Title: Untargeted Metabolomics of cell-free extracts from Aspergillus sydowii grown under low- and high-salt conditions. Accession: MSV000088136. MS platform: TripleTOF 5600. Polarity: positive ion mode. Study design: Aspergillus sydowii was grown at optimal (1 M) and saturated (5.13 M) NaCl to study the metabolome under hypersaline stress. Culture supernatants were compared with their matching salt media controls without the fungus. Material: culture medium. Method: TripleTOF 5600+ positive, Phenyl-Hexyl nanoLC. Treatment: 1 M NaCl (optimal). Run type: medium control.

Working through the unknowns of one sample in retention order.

{"Title": "S1", "Precursor": 309.2039, "RtSec": 1071, "MZ": [91.057, 93.073, 97.102, 105.070, 107.089, 109.063, 125.098, 135.080, 135.115, 137.097, 140.117, 143.084, 145.098, 159.109, 169.117, 171.101, 197.149, 199.146, 207.141, 213.121, 217.164, 219.141, 221.150, 223.131, 227.180, 235.169, 235.189, 245.204, 249.140, 255.170, 263.194, 273.186, 281.201, 284.178, 291.197, 309.207], "intensity": [2, 2, 4, 3, 2, 3, 5, 3, 6, 3, 3, 6, 4, 3, 5, 13, 3, 6, 2, 2, 4, 12, 8, 5, 7, 14, 5, 6, 4, 11, 4, 41, 3, 3, 100, 57], "label": ["", "", "C7H13+", "", "", "", "C8H13O+", "", "", "", "", "", "", "", "", "C9H15O3+", "", "", "", "", "", "C14H19O2+ loss of C4H10O2", "", "", "C17H23+ loss of CH6O4", "C15H23O2+ loss of C3H6O2", "", "", "", "", "", "C18H25O2+ loss of 2 H2O", "", "", "C18H27O3+ loss of H2O", "C18H29O4+ precursor"]}
Ion formula probably C18H29O4+. A better scan would help confirm this.

{"Title": "S2", "Precursor": 429.1883, "RtSec": 1071, "MZ": [81.035, 129.058, 133.064, 139.072, 243.104, 279.122, 337.222, 341.011, 341.029, 411.198, 411.257, 411.293], "intensity": [2, 3, 100, 3, 5, 22, 3, 4, 8, 18, 4, 10], "label": ["", "", "C9H9O+", "", "C15H15O3+", "C15H19O5+", "", "", "", "", "", ""]}
Ion formula probably C24H29O7+. This ion alone may not settle the call.

{"Title": "S3", "Precursor": 387.1796, "RtSec": 1072, "MZ": [101.059, 105.071, 112.082, 121.066, 129.053, 147.067, 267.122, 277.223, 283.046, 304.283, 311.190, 351.225, 351.256, 369.154, 369.211, 369.242, 387.179], "intensity": [2, 100, 2, 12, 3, 5, 4, 6, 3, 5, 2, 8, 8, 3, 3, 9, 29], "label": ["", "C8H9+", "", "C8H9O+", "", "C6H11O4+", "", "", "", "", "", "", "", "", "", "", "C22H27O6+ precursor"]}
[M+H]+ of C22H26O6, probably Cc1ccc(C2OC3COC(c4ccc(C)cc4)OC3C(C(O)CO)O2)cc1.
Chance of each structure for C22H26O6 [M+H]+: Cc1ccc(C2OC3COC(c4ccc(C)cc4)OC3C(C(O)CO)O2)cc1: 71%; none of these: 29%

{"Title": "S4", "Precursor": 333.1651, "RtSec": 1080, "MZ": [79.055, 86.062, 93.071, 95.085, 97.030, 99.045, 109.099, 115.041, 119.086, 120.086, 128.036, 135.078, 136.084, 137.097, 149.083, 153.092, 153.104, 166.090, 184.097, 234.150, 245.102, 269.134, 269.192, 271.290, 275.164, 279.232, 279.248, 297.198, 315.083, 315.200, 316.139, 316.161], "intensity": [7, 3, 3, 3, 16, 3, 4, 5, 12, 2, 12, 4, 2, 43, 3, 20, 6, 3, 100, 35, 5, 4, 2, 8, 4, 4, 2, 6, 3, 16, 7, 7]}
Ion formula probably C17H26NaO5+. This ion alone may not settle the call.

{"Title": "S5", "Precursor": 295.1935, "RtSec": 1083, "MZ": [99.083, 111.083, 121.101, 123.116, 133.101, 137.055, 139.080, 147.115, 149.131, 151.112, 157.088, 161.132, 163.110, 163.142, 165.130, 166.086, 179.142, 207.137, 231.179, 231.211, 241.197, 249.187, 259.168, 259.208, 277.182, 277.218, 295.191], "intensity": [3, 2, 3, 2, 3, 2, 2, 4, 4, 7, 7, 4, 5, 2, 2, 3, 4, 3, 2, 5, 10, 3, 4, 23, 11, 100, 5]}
Ion formula probably C17H27O4+. Some main peaks are unassigned, so the spectrum may be mixed.

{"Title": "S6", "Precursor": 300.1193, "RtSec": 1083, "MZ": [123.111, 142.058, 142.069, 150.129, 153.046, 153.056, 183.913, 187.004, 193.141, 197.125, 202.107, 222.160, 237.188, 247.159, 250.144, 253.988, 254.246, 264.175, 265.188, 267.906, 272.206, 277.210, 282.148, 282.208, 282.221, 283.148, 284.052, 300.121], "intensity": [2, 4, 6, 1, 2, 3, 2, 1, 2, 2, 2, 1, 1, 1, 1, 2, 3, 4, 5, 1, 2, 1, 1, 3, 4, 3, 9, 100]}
The ion is C15H19NNaO4+. This ion alone may not settle the call.

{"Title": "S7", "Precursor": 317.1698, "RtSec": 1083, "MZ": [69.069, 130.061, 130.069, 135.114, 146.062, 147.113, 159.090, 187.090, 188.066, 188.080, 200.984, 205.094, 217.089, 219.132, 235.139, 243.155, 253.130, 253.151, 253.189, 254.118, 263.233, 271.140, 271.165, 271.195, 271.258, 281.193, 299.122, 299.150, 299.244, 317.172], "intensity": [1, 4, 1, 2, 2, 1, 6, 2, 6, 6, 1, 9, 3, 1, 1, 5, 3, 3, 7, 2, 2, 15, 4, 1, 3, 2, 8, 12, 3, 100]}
Ion formula probably C17H26NaO4+. This ion alone may not settle the call.

{"Title": "S8", "Precursor": 199.1675, "RtSec": 1084, "MZ": [55.058, 69.071, 71.088, 93.069, 111.043, 111.117, 121.101, 125.096, 128.069, 129.068, 139.118, 141.042, 157.059, 157.074, 157.107, 163.149, 181.085, 181.123, 181.158, 199.170], "intensity": [6, 16, 5, 6, 14, 100, 14, 7, 5, 8, 5, 7, 5, 5, 5, 55, 9, 6, 89, 90], "label": ["", "C5H9+", "", "C7H9+", "", "C8H15+ loss of C4H8O2", "C9H13+ loss of C3H10O2", "C8H13O+ loss of C4H10O", "", "", "", "", "", "", "", "C12H19+ loss of 2 H2O", "", "", "C12H21O+ loss of H2O", "C12H23O2+ precursor"]}
Ion C12H23O2+, likely [M+H]+ of C12H22O2; structure open.

{"Title": "S9", "Precursor": 295.2250, "RtSec": 1084, "MZ": [83.087, 95.087, 99.081, 111.081, 123.118, 131.087, 135.118, 139.111, 145.101, 147.113, 149.133, 151.114, 157.085, 157.095, 161.134, 163.112, 166.079, 171.112, 173.135, 175.149, 179.143, 181.119, 193.167, 202.105, 217.187, 221.161, 223.151, 231.177, 231.219, 241.198, 241.207, 259.172, 259.206, 277.178, 277.218, 295.228], "intensity": [3, 4, 3, 3, 2, 3, 4, 2, 3, 4, 3, 5, 7, 2, 7, 2, 2, 3, 4, 3, 7, 5, 3, 2, 4, 2, 4, 3, 5, 6, 3, 6, 18, 9, 100, 31], "label": ["", "", "", "", "", "", "", "", "", "", "", "C10H15O+", "C8H13O3+", "", "C12H17+", "", "", "", "", "", "C12H19O+", "", "", "", "", "", "", "", "", "C18H25+ loss of 3 H2O", "", "", "C18H27O+ loss of 2 H2O", "", "C18H29O2+ loss of H2O", "C18H31O3+ precursor"]}
Ion C18H31O3+, likely [M+H]+ of C18H30O3; structure open.

{"Title": "S10", "Precursor": 335.2190, "RtSec": 1084, "MZ": [149.027, 173.098, 173.141, 189.126, 207.137, 243.140, 257.184, 270.282, 271.163, 277.138, 281.193, 289.096, 289.220, 299.191, 299.202, 317.212, 317.237, 332.320, 335.220], "intensity": [1, 1, 2, 1, 5, 1, 1, 2, 3, 1, 1, 4, 3, 1, 9, 23, 2, 4, 100], "label": ["", "", "", "", "C13H19O2+", "", "", "", "", "", "C20H25O+ loss of 3 H2O", "", "C19H29O2+ loss of CH2O2", "", "C20H27O2+ loss of 2 H2O", "C20H29O3+ loss of H2O", "", "", "C20H31O4+ precursor"]}
Ion formula probably C20H31O4+.

{"Title": "S11", "Precursor": 291.1948, "RtSec": 1086, "MZ": [93.071, 123.041, 123.072, 131.087, 133.099, 139.077, 141.032, 143.090, 145.104, 149.065, 151.112, 157.042, 161.091, 161.130, 163.117, 173.093, 173.139, 175.116, 177.086, 193.127, 199.109, 203.109, 213.133, 213.166, 217.122, 231.136, 245.133, 245.195, 255.172, 255.214, 273.127, 273.187, 273.216, 273.244, 273.261, 277.120], "intensity": [4, 5, 8, 7, 6, 4, 4, 4, 5, 5, 4, 4, 4, 4, 4, 4, 5, 8, 9, 4, 4, 7, 7, 9, 5, 8, 9, 9, 15, 18, 6, 100, 16, 4, 6, 3], "label": ["", "", "", "C10H11+", "", "", "", "", "", "", "", "", "", "", "", "", "", "", "", "", "", "C13H15O2+ loss of C5H12O", "", "C16H21+ loss of C2H6O3", "C14H17O2+ loss of C4H10O", "", "", "", "", "", "", "C18H25O2+ loss of H2O", "", "", "", ""]}
Ion formula probably C18H27O3+.

{"Title": "S12", "Precursor": 327.2150, "RtSec": 1086, "MZ": [95.085, 97.097, 98.985, 107.048, 123.080, 143.097, 145.065, 155.110, 159.093, 163.110, 165.094, 169.095, 171.105, 174.996, 193.120, 202.108, 209.121, 211.133, 215.031, 223.129, 223.136, 225.074, 239.165, 263.203, 263.224, 273.191, 274.190, 281.110, 291.199, 291.231, 292.202, 309.128, 309.171, 309.184, 309.209, 327.215], "intensity": [7, 3, 5, 4, 3, 4, 3, 3, 4, 9, 5, 5, 9, 6, 6, 3, 4, 5, 3, 3, 9, 3, 13, 7, 22, 18, 5, 5, 100, 4, 4, 5, 4, 3, 45, 15], "label": ["C7H11+", "", "", "", "", "", "", "", "", "", "", "", "", "", "", "", "", "C12H19O3+", "", "", "C13H19O3+", "", "C14H23O3+ loss of C4H8O2", "C17H27O2+ loss of CH2O2 + H2O", "", "", "", "", "C18H27O3+ loss of 2 H2O", "", "", "", "", "", "C18H29O4+ loss of H2O", "C18H31O5+ precursor"]}
Ion formula probably C18H31O5+. This ion alone may not settle the call.

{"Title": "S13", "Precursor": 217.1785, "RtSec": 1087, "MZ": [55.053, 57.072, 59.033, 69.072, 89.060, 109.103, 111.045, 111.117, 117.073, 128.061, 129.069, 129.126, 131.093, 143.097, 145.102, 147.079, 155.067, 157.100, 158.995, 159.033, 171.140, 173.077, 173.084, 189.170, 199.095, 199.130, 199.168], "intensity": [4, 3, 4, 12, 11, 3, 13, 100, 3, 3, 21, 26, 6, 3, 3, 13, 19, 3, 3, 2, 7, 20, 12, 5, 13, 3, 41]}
Ion C12H25O3+, likely [M+H]+ of C12H24O3; structure open.

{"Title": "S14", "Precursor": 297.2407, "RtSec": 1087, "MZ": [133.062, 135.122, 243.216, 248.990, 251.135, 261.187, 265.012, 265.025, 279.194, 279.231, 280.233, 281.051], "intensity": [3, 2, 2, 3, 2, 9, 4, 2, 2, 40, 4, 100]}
Reads as siloxane background ion.

{"Title": "S15", "Precursor": 329.2299, "RtSec": 1087, "MZ": [98.988, 99.079, 125.095, 133.099, 149.100, 155.110, 171.114, 174.988, 175.146, 193.129, 195.139, 201.093, 202.112, 207.138, 223.222, 229.225, 241.165, 251.193, 253.008, 255.208, 257.187, 265.215, 271.261, 271.282, 275.202, 276.201, 283.053, 283.130, 293.154, 293.212, 301.193, 311.133, 311.159, 311.221, 311.253, 329.232], "intensity": [9, 4, 9, 8, 5, 5, 5, 5, 6, 4, 4, 6, 4, 6, 3, 4, 15, 4, 4, 4, 8, 7, 13, 6, 58, 6, 4, 7, 11, 100, 12, 4, 4, 46, 8, 40], "label": ["", "", "C8H13O+", "", "", "", "", "", "", "", "", "", "", "", "", "", "", "", "", "", "", "C17H29O2+ loss of CH2O2 + H2O", "", "", "C18H27O2+ loss of 3 H2O", "", "", "", "", "C18H29O3+ loss of 2 H2O", "", "", "", "C18H31O4+ loss of H2O", "", "C18H33O5+ precursor"]}
Ion formula probably C18H33O5+.
Chance of each structure for C18H34O6 [M+H-H2O]+: Phloionic acid, O=C(O)CCCCCCCC(O)C(O)CCCCCCCC(=O)O: 19%; none of these: 81%

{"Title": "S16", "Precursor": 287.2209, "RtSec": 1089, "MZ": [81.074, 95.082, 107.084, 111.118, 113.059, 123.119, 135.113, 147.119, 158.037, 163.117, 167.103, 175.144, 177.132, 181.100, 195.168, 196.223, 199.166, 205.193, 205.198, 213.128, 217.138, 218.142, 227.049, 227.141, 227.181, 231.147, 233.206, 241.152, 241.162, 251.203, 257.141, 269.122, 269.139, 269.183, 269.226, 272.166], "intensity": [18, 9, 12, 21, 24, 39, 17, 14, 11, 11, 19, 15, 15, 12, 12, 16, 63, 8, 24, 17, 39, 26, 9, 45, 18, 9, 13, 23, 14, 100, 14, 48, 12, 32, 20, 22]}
Ion formula probably C16H31O4+. A better scan would help confirm this.
